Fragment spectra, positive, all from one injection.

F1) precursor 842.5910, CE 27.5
HIGH [>30%]: 86.0970 [C5H12N+], 184.0732 [C5H15NO4P+]. MID [10-30%]: 124.9999 [C2H6O4P+]. LOW [<10%]: 60.0815 [C3H10N+], 67.0547 [C5H7+], 71.0736, 81.0704 [C6H9+], 98.9846 [H4O4P+], 806.5597.
Interpretation: A weak lead: PC 38:4;O2, C46H84NO10P, [M+H]+.

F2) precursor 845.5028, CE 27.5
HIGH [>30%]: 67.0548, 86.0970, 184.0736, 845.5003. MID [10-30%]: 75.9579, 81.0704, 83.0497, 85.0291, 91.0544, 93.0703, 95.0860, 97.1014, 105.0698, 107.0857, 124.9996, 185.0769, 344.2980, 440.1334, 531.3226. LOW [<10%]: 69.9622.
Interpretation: Low-mass fragments fit 107.0857 C8H11+, 105.0698 C8H9+, 97.1014 C7H13+, 95.0860 C7H11+, 93.0703 C7H9+, 91.0544 C7H7+, 86.0970 C5H12N+, 83.0497 C5H7O+, 81.0704 C6H9+, 67.0548 C5H7+. No formula scored well. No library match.

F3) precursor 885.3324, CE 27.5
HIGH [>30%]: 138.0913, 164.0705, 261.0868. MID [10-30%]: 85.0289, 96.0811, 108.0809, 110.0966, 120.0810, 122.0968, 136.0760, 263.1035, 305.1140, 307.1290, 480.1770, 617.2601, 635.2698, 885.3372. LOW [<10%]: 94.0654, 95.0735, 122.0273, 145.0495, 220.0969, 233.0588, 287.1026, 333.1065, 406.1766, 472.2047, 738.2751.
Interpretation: Low-mass fragments fit 138.0913 C8H12NO+, 136.0760 C8H10NO+, 122.0968 C8H12N+, 120.0810 C8H10N+, 110.0966 C7H12N+, 108.0809 C7H10N+, 96.0811 C6H10N+, 94.0654 C6H8N+, 85.0289 C4H5O2+. No formula scored well. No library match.

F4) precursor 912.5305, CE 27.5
HIGH [>30%]: 67.0550 [C5H7+], 79.0551 [C6H7+], 81.0705 [C6H9+], 91.0547 [C7H7+], 93.0706 [C7H9+], 95.0862 [C7H11+], 105.0701 [C8H9+], 107.0863 [C8H11+], 117.0704 [C9H9+], 119.0854 [C9H11+], 129.0705 [C10H9+], 131.0860 [C10H11+], 133.1017 [C10H13+], 175.1114 [C12H15O+]. MID [10-30%]: 69.0706 [C5H9+], 91.0396 [C3H7O3+], 95.0499 [C6H7O+], 109.1020 [C8H13+], 121.1016 [C9H13+], 129.0551 [C6H9O3+], 145.1019 [C11H13+], 147.1172 [C11H15+], 157.1016 [C12H13+], 177.1277 [C12H17O+], 183.1183, 361.2752 [C23H37O3+], 553.3909 [C35H53O5+], 648.4372.
Interpretation: Best ion formula, uncertain: C47H78NO16+.

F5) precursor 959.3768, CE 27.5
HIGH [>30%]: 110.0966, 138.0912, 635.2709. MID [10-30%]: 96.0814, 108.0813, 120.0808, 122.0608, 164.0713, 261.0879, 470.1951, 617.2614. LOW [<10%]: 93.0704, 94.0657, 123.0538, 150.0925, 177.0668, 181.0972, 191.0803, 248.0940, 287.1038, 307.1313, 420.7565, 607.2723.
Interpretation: Neutral losses: C12H20O10 to 635.2709. Low-mass fragments fit 138.0912 C8H12NO+, 122.0608 C7H8NO+, 120.0808 C8H10N+, 110.0966 C7H12N+, 108.0813 C7H10N+, 96.0814 C6H10N+, 94.0657 C6H8N+, 93.0704 C7H9+. No formula scored well. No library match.

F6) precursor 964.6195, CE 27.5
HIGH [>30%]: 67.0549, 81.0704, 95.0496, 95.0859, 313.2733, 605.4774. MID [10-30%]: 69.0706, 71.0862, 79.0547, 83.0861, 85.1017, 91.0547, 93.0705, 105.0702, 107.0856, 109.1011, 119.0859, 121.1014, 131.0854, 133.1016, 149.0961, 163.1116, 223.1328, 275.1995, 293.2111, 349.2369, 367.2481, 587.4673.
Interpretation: Low-mass fragments fit 163.1116 C11H15O+, 149.0961 C10H13O+, 133.1016 C10H13+, 131.0854 C10H11+, 121.1014 C9H13+, 119.0859 C9H11+, 109.1011 C8H13+, 107.0856 C8H11+, 105.0702 C8H9+, 95.0859 C7H11+, 95.0496 C6H7O+, 93.0705 C7H9+, 91.0547 C7H7+, 85.1017 C6H13+, 83.0861 C6H11+, 81.0704 C6H9+, 79.0547 C6H7+, 69.0706 C5H9+. No formula scored well. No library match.

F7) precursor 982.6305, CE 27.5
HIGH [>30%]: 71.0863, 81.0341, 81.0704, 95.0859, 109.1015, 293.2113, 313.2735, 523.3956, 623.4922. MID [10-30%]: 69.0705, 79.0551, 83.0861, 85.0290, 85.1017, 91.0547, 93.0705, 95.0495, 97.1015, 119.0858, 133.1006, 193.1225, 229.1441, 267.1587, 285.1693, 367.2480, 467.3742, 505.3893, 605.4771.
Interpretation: Low-mass fragments fit 119.0858 C9H11+, 109.1015 C8H13+, 97.1015 C7H13+, 95.0859 C7H11+, 95.0495 C6H7O+, 93.0705 C7H9+, 91.0547 C7H7+, 85.1017 C6H13+, 85.0290 C4H5O2+, 83.0861 C6H11+, 81.0704 C6H9+, 81.0341 C5H5O+, 69.0705 C5H9+. No formula scored well. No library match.

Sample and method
Source given for the study: Physcomitrium patens
Acquired on: Q Exactive
Title: Reference metabolome of Physcomitrium patens, several tissues, redundant spectra removed
